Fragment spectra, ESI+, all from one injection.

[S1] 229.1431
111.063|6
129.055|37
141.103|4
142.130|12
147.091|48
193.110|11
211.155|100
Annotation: Tentative composition C12H21O4+. A better scan would help confirm this. Some main peaks are unassigned, so the spectrum may be mixed. Retention 4.3 min.

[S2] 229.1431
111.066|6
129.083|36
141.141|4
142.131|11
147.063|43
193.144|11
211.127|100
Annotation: Likely formula C12H20O4 ([M+H]+, ion C12H21O4+). Some main peaks are unassigned, so the spectrum may be mixed. Retention 4.4 min.

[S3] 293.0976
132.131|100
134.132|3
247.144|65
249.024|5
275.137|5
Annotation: Tentative composition C10H17N2O8+. This ion alone may not settle the call. Some main peaks are unassigned, so the spectrum may be mixed. Retention 4.3 min.

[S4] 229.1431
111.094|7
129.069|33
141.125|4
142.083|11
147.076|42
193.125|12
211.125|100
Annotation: Likely formula C12H20O4 ([M+H]+, ion C12H21O4+). Some main peaks are unassigned, so the spectrum may be mixed. Retention 4.3 min.

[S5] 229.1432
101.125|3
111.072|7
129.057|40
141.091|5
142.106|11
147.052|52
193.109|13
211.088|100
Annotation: Tentative composition C12H21O4+. A better scan would help confirm this. Some main peaks are unassigned, so the spectrum may be mixed. Retention 4.3 min.

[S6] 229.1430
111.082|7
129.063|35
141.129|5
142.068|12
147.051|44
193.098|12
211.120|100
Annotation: Tentative composition C12H21O4+. A better scan would help confirm this. Some main peaks are unassigned, so the spectrum may be mixed. Retention 4.3 min.

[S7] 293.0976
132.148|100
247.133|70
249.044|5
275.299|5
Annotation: Tentative composition C10H17N2O8+. This ion alone may not settle the call. Some main peaks are unassigned, so the spectrum may be mixed. Retention 4.3 min.

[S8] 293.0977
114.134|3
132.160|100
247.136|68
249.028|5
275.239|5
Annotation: Tentative composition C10H17N2O8+. This ion alone may not settle the call. Some main peaks are unassigned, so the spectrum may be mixed. Retention 4.1 min.

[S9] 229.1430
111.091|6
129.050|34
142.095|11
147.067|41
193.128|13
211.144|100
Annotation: Tentative composition C12H21O4+. A better scan would help confirm this. Some main peaks are unassigned, so the spectrum may be mixed. Retention 4.2 min.

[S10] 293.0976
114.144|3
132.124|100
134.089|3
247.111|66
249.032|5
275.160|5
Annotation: Tentative composition C10H17N2O8+. This ion alone may not settle the call. Some main peaks are unassigned, so the spectrum may be mixed. Retention 4.2 min.

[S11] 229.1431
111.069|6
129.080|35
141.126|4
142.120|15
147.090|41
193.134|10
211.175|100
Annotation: Composition C12H21O4+; not identified further. A better scan would help confirm this. Some main peaks are unassigned, so the spectrum may be mixed. Retention 4.2 min.

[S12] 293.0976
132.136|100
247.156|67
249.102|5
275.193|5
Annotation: Tentative composition C10H17N2O8+. This ion alone may not settle the call. Some main peaks are unassigned, so the spectrum may be mixed. Retention 4.2 min.

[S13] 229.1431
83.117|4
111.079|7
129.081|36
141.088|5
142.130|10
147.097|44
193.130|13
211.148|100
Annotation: Tentative composition C12H21O4+. A better scan would help confirm this. Some main peaks are unassigned, so the spectrum may be mixed. Retention 4.4 min.

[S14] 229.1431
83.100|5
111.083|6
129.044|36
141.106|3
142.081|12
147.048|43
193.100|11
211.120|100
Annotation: Tentative composition C12H21O4+. A better scan would help confirm this. Some main peaks are unassigned, so the spectrum may be mixed. Retention 4.3 min.

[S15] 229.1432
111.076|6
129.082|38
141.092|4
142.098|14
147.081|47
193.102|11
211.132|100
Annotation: Likely formula C12H20O4 ([M+H]+, ion C12H21O4+). A better scan would help confirm this. Retention 4.2 min.
Peak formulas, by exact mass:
  m/z 211.132 C12H19O3+ loss of H2O
  m/z 147.081 C10H11O+ loss of C2H10O3
  m/z 141.092 C8H13O2+ loss of C4H8O2

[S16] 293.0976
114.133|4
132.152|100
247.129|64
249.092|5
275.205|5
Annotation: Tentative composition C10H17N2O8+. This ion alone may not settle the call. Some main peaks are unassigned, so the spectrum may be mixed. Retention 4.3 min.

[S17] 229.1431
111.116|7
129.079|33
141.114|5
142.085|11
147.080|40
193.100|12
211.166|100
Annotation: Composition C12H21O4+; not identified further. A better scan would help confirm this. Some main peaks are unassigned, so the spectrum may be mixed. Retention 4.4 min.

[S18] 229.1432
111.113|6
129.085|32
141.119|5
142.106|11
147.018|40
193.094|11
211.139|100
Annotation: Tentative composition C12H21O4+. A better scan would help confirm this. Some main peaks are unassigned, so the spectrum may be mixed. Retention 4.2 min.

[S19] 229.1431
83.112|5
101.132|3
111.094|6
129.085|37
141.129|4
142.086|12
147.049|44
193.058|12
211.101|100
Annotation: Tentative composition C12H21O4+. A better scan would help confirm this. Some main peaks are unassigned, so the spectrum may be mixed. Retention 4.2 min.

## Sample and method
Organism: Homo sapiens
MS platform: LTQ Orbitrap Velos (Thermo Scientific)
Study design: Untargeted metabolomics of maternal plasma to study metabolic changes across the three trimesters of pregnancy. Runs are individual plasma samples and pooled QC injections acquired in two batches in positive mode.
Material: maternal plasma
Project: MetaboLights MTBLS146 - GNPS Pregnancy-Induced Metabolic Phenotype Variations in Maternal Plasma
Keywords: Homo sapiens
